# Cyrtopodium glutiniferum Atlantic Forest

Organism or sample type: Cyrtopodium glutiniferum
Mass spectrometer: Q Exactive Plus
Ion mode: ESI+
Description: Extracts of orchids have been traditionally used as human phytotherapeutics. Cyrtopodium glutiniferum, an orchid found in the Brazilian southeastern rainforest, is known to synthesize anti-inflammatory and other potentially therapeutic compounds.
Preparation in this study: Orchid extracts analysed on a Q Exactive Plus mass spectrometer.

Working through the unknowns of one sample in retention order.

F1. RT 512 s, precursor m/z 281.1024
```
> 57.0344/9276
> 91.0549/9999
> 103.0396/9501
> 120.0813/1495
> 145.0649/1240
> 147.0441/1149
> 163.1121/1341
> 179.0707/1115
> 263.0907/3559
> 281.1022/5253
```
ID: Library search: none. No confident formula. Small ions: 163.1121 C11H15O+, 120.0813 C8H10N+, 103.0396 C4H7O3+, 91.0549 C7H7+.

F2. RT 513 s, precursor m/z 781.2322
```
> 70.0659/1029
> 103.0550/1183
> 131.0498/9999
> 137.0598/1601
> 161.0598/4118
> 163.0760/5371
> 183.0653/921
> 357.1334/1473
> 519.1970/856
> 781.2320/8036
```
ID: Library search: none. No confident formula. Small ions: 103.0550 C8H7+, 70.0659 C4H8N+.

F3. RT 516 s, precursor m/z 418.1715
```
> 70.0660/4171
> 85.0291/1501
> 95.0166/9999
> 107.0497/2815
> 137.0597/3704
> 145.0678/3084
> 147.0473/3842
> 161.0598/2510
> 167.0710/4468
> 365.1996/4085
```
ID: Best ion formula, uncertain: C18H28NO10+. This spectrum alone may not be enough to confirm it.

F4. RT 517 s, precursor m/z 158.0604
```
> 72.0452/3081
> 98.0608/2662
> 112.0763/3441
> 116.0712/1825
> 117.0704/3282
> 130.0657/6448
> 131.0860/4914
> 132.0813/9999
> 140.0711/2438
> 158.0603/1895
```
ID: Best ion formula, uncertain: C10H8NO+.

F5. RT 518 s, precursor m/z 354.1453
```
> 130.0657/5717 = C9H8N+
> 134.0606/1776 = C8H8NO+
> 150.0554/6108 = C8H8NO2+
> 152.0710/5771 = C8H10NO2+
> 163.0869/3215 = C9H11N2O+
> 203.0532/4270
> 225.0876/2666 = C10H13N2O4+
> 281.1292/2968 = C17H17N2O2+
> 310.1556/2676 = C18H20N3O2+
> 354.1458/9999 = precursor
```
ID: Likely formula C19H19N3O4 ([M+H]+, ion C19H20N3O4+). Confidence 0.84.
Ranked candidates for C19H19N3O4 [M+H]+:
  27% Cc1ncc(CO)c(C2NC(C(=O)O)Cc3c2[nH]c2ccccc32)c1O
  9% Cc1ncc(CO)c(C=NC(Cc2c[nH]c3ccccc23)C(=O)O)c1O
  3% O=C(O)C1=CC(=CC=NC(Cc2c[nH]c3ccccc23)C(=O)O)CCN1
  61% other

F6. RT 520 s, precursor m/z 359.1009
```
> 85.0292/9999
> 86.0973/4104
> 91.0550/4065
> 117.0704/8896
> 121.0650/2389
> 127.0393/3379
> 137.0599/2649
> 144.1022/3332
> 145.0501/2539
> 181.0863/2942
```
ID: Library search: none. Ranked ion formulas (unconfirmed): C14H20N2O7P+, score 0.16; C15H20ClN2O6+, score 0.14. Small ions: 145.0501 C6H9O4+, 144.1022 C7H14NO2+, 127.0393 C6H7O3+, 121.0650 C8H9O+, 117.0704 C9H9+, 91.0550 C7H7+, 86.0973 C5H12N+, 85.0292 C4H5O2+.

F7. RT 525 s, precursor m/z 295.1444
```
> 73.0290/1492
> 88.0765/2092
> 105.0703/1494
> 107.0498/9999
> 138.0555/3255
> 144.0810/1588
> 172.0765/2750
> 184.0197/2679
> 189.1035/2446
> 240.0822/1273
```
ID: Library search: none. Ranked ion formulas (unconfirmed): C18H19N2O2+, score 0.57. If right, neutral C18H18N2O2, [M+H]+. If C18H19N2O2+: peaks explained: 189.1035 C11H13N2O+, 172.0765 C11H10NO+, 144.0810 C10H10N+, 138.0555 C7H8NO2+, 107.0498 C7H7O+, 105.0703 C8H9+, 88.0765 C4H10NO+, 73.0290 C3H5O2+.

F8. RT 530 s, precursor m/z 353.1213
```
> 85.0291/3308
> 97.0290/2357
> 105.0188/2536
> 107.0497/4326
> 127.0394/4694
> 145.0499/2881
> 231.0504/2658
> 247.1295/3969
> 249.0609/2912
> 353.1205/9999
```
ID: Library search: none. No confident formula. Small ions: 127.0394 C6H7O3+, 107.0497 C7H7O+, 105.0188 C3H5O4+, 97.0290 C5H5O2+, 85.0291 C4H5O2+.

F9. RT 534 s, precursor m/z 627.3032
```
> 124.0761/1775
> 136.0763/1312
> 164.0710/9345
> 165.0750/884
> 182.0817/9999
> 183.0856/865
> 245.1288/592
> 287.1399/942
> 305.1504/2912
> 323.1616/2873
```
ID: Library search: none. Ranked ion formulas (unconfirmed): C32H43N4O9+, score 0.10. Small ions: 136.0763 C8H10NO+, 124.0761 C7H10NO+.

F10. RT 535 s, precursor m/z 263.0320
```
> 85.0290/3816 = C4H5O2+
> 91.0550/9999 = C7H7+
> 105.0705/4905 = C8H9+
> 111.0445/2980 = C6H7O2+
> 117.0702/3272 = C9H9+
> 121.0652/4243 = C8H9O+
> 147.0807/5421
> 245.1533/1948
> 246.1134/3871
> 263.0320/9690 = precursor
```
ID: Best ion formula, uncertain: C11H12KO5+. Confidence 0.58.

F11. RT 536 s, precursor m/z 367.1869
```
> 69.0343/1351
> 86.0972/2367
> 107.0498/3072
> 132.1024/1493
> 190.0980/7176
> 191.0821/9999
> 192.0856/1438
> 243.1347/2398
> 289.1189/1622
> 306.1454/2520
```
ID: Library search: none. No confident formula. Small ions: 132.1024 C6H14NO2+, 107.0498 C7H7O+, 86.0972 C5H12N+.

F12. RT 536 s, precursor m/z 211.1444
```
> 57.0344/2619 = C3H5O+
> 69.0707/2231 = C5H9+
> 95.0862/3388 = C7H11+
> 98.0608/4655 = C5H8NO+
> 163.1235/2394 = C10H15N2+
> 166.0866/2346 = C9H12NO2+
> 193.1349/9999 = C11H17N2O+
> 194.0816/4965
> 194.1377/2212
> 211.1452/8261 = precursor
```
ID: Best ion formula, uncertain: C11H19N2O2+. Confidence 0.84.

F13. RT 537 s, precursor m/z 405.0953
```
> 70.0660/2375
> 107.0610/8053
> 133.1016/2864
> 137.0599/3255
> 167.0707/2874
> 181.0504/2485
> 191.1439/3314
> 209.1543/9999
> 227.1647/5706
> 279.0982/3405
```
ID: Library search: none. No confident formula. Small ions: 133.1016 C10H13+, 107.0610 C6H7N2+.

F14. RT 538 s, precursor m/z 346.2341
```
> 74.0609/3608 = C3H8NO+
> 86.0972/9999 = C5H12N+
> 132.1024/1356 = C6H14NO2+
> 142.1231/1655 = C8H16NO+
> 152.1075/981 = C9H14NO+
> 187.1446/2903 = C9H19N2O2+
> 215.1396/6786 = C10H19N2O3+
> 233.1502/2198 = C10H21N2O4+
> 328.2233/1023
> 346.2346/1586 = precursor
```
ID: [M+H]+ of C16H31N3O5; a weak lead is Thr-Leu-Ile, CCC(C)C(NC(=O)C(CC(C)C)NC(=O)C(N)C(C)O)C(=O)O or something close to it. Class: Polypeptides. Confidence 0.52.
Ranked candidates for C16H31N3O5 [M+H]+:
  13% Thr-Ile-Ile, CCC(C)C(NC(=O)C(NC(=O)C(N)C(C)O)C(C)CC)C(=O)O
  7% Thr-Ile-Leu, CCC(C)C(NC(=O)C(N)C(C)O)C(=O)NC(CC(C)C)C(=O)O
  5% Thr-Leu-Ile, CCC(C)C(NC(=O)C(CC(C)C)NC(=O)C(N)C(C)O)C(=O)O
  75% other

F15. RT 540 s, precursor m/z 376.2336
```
> 84.0815/9999
> 86.0971/1605
> 104.0713/2461
> 106.0658/1824
> 107.0497/1598 = C7H7O+
> 116.0712/2103
> 137.0601/3320 = C8H9O2+
> 144.1024/1556
> 151.0755/1565 = C9H11O2+
> 376.2342/6259 = precursor
```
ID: Best ion formula, uncertain: C18H34NO7+. This spectrum alone may not be enough to confirm it. Confidence 0.60.

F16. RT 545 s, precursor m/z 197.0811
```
> 83.0499/4902 = C5H7O+
> 91.0549/2539 = C7H7+
> 107.0862/9569 = C8H11+
> 109.0654/6030 = C7H9O+
> 133.1017/4812
> 137.0602/9999 = C8H9O2+
> 138.1281/7499
> 139.1122/2771
> 165.0551/4253 = C9H9O3+
> 179.1065/3029
```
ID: Likely formula C10H12O4 ([M+H]+, ion C10H13O4+). Confidence 0.88.

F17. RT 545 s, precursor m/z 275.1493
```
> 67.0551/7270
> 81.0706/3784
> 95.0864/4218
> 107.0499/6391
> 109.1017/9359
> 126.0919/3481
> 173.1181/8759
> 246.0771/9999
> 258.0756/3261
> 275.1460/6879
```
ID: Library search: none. No confident formula. Losses from the precursor: C6H12O6 to 95.0864. Small ions: 173.1181 C9H17O3+, 126.0919 C7H12NO+, 109.1017 C8H13+, 95.0864 C7H11+, 81.0706 C6H9+.

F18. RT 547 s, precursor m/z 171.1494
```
> 55.0552/4008 = C4H7+
> 72.0452/7397 = C3H6NO+
> 81.0707/1080 = C6H9+
> 83.0863/5141 = C6H11+
> 89.0717/9311 = C3H9N2O+
> 97.1019/4240 = C7H13+
> 107.0862/1395 = C8H11+
> 125.0967/1493 = C8H13O+
> 126.0555/4213
> 171.1496/9999 = precursor
```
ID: Likely formula C9H18N2O ([M+H]+, ion C9H19N2O+). Confidence 0.77.
Ranked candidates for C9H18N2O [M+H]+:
  27% 3-Cyclohexyl-1,1-dimethylurea, CN(C)C(=O)NC1CCCCC1
  73% other

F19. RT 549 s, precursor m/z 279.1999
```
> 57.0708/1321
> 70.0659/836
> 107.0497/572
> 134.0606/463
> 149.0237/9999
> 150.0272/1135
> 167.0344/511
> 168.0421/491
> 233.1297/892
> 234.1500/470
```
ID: Composition C13H28NO5+; not identified further. What was isolated is the M+1 isotope of that ion.

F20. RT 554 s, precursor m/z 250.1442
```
> 59.0501/8857 = C3H7O+
> 84.0815/2198 = C5H10N+
> 85.0656/3444 = C5H9O+
> 98.9849/9999
> 99.0447/2191 = C5H7O2+
> 107.0498/8031 = C7H7O+
> 137.0602/2910 = C8H9O2+
> 190.1230/2510 = C12H16NO+
> 215.0820/2435
> 233.0924/2345
```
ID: Composition C14H20NO3+; not identified further. Confidence 0.99.

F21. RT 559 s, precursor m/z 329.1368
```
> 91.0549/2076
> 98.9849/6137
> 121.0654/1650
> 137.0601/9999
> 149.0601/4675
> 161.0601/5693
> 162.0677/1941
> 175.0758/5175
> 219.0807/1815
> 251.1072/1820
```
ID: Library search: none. Ranked ion formulas (unconfirmed): C17H22NaO5+, score 0.29. Small ions: 121.0654 C8H9O+, 91.0549 C7H7+.

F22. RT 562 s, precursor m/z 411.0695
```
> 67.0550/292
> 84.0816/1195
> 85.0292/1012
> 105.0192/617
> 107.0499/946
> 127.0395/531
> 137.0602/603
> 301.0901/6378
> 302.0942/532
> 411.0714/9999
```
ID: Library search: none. Ranked ion formulas (unconfirmed): C11H22N2NaO9P2+, score 0.10. Small ions: 127.0395 C6H7O3+, 107.0499 C7H7O+, 85.0292 C4H5O2+, 84.0816 C5H10N+.

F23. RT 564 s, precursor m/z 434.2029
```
> 60.0453/5488 = C2H6NO+
> 81.0706/1589 = C6H9+
> 84.0816/1819 = C5H10N+
> 88.0400/1720 = C3H6NO2+
> 106.0505/9999 = C3H8NO3+
> 125.0967/2499 = C8H13O+
> 275.2016/2113 = C18H27O2+
> 380.2442/5722
> 398.2548/3086
> 416.2660/2448
```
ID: Best ion formula, uncertain: C19H32NO10+. Confidence 0.85.

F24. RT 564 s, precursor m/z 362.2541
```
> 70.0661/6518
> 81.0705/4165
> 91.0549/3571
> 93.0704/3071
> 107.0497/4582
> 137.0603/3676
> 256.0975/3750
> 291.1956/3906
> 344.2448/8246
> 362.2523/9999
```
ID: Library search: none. No confident formula. Losses from the precursor: H2O to 344.2448. Small ions: 137.0603 C8H9O2+, 107.0497 C7H7O+, 93.0704 C7H9+, 91.0549 C7H7+, 81.0705 C6H9+.

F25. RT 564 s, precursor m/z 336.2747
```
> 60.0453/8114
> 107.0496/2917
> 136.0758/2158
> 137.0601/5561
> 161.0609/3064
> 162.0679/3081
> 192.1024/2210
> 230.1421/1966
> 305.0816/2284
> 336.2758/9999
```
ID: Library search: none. No confident formula. Small ions: 107.0496 C7H7O+.

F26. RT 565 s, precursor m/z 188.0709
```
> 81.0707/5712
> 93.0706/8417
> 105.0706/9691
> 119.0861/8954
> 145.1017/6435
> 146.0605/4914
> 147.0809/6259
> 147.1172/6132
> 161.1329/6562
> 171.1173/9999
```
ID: Composition C11H10NO2+; not identified further. This scan alone may not settle the call.

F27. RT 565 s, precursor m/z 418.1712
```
> 85.0290/2673 = C4H5O2+
> 91.0549/5312 = C7H7+
> 107.0497/9999 = C7H7O+
> 121.0290/3393 = C7H5O2+
> 137.0602/5405 = C8H9O2+
> 147.1175/1848 = C11H15+
> 149.0236/2250 = C8H5O3+
> 203.1798/2795 = C15H23+
> 328.0803/1913 = C14H16O9+•
> 418.1702/3462 = precursor
```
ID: Best ion formula, uncertain: C18H28NO10+. This spectrum alone may not be enough to confirm it. Confidence 0.57.

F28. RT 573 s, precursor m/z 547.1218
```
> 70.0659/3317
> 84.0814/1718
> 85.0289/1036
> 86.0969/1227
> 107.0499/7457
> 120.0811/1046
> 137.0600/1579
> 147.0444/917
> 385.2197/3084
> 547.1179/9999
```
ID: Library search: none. No confident formula. Small ions: 120.0811 C8H10N+, 107.0499 C7H7O+, 86.0969 C5H12N+, 85.0289 C4H5O2+, 84.0814 C5H10N+, 70.0659 C4H8N+.

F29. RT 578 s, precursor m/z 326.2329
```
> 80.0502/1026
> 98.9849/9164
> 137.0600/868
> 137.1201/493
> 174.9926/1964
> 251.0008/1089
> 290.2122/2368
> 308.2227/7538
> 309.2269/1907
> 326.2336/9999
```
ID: Likely formula C18H31NO4 ([M+H]+, ion C18H32NO4+).

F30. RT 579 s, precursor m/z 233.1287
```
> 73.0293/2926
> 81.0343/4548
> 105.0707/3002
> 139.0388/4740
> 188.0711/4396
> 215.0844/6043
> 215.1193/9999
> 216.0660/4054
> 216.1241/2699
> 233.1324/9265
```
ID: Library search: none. No confident formula. Losses from the precursor: H2O to 215.1193, C2H7N to 188.0711. Small ions: 105.0707 C8H9+, 81.0343 C5H5O+.

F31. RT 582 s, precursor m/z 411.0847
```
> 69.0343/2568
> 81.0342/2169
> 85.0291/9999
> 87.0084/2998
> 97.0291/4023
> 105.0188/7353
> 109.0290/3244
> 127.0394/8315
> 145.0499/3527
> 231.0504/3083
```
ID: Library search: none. Ranked ion formulas (unconfirmed): C19H20ClO8+, score 0.31; C18H20O9P+, score 0.25. Small ions: 145.0499 C6H9O4+, 127.0394 C6H7O3+, 109.0290 C6H5O2+, 105.0188 C3H5O4+, 97.0291 C5H5O2+, 87.0084 C3H3O3+, 85.0291 C4H5O2+, 81.0342 C5H5O+.

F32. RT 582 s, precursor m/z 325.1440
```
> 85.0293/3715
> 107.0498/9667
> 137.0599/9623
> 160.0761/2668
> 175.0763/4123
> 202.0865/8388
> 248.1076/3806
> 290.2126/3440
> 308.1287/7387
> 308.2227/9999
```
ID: Best ion formula, uncertain: C20H21O4+.

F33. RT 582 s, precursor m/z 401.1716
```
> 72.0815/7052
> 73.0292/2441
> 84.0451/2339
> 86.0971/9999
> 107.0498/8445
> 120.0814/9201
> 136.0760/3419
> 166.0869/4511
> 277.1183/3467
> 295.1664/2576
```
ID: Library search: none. No confident formula. Small ions: 136.0760 C8H10NO+, 120.0814 C8H10N+, 107.0498 C7H7O+, 86.0971 C5H12N+, 84.0451 C4H6NO+, 73.0292 C3H5O2+, 72.0815 C4H10N+.

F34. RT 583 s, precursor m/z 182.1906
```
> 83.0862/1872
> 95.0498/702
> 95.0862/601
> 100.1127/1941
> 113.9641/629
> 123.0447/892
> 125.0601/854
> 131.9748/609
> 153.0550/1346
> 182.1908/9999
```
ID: Composition C12H24N+; not identified further.
